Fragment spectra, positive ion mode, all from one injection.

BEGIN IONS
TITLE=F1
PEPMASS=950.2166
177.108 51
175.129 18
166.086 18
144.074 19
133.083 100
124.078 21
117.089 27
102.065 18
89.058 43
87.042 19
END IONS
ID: Low-mass fragments fit 102.065 C3H8N3O+. Formula: undetermined. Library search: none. It comes off at 8.6 min.

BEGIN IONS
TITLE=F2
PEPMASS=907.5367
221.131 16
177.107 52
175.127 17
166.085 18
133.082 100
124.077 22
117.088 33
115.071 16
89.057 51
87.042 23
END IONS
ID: Formula: undetermined. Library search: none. It comes off at 8.7 min.

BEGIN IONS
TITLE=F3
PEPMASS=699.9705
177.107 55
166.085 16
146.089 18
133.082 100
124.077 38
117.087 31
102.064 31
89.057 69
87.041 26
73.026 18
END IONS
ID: Formula: undetermined. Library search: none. It comes off at 8.7 min.

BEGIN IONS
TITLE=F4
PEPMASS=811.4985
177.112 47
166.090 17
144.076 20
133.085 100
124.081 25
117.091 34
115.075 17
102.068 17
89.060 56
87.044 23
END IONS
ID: Low-mass fragments fit 89.060 C4H9O2+, 87.044 C4H7O2+. Possible markers: 89.060 (polyethylene glycol unit). Formula: undetermined. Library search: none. It comes off at 8.8 min.

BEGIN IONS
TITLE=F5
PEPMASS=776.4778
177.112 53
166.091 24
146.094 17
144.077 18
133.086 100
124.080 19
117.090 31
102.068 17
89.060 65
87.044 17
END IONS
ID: Low-mass fragments fit 89.060 C4H9O2+, 87.044 C4H7O2+. Possible markers: 89.060 (polyethylene glycol unit). Formula: undetermined. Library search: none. It comes off at 8.8 min.

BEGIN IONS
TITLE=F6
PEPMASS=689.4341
177.111 51
146.093 24
144.076 23
133.086 100 C6H13O3+
124.081 34
117.091 36 C6H13O2+
102.067 37
89.060 76 C4H9O2+
87.045 28 C4H7O2+
73.029 19 C3H5O2+
END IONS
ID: Best ion formula, uncertain: C32H65O15+. This spectrum alone may not be enough to confirm it. (p = 0.67). It comes off at 8.9 min.
Ranked candidates for C32H64O15 [M+H]+: C=CCOCCOCCOCCOCCOCCOCCOCCOCCOCCOCCOCCOCCOCCOCCOC 0.27 | something else 0.73

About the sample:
Source: Homo sapiens
Instrument: maXis
Sample: extract: 90% ethanol, resuspended in 50% methanol; method: C18 RP-UHPLC, positive ESI, Bruker maXis Impact HD; material: feces (swab extract)
Data set: feeding study
MassIVE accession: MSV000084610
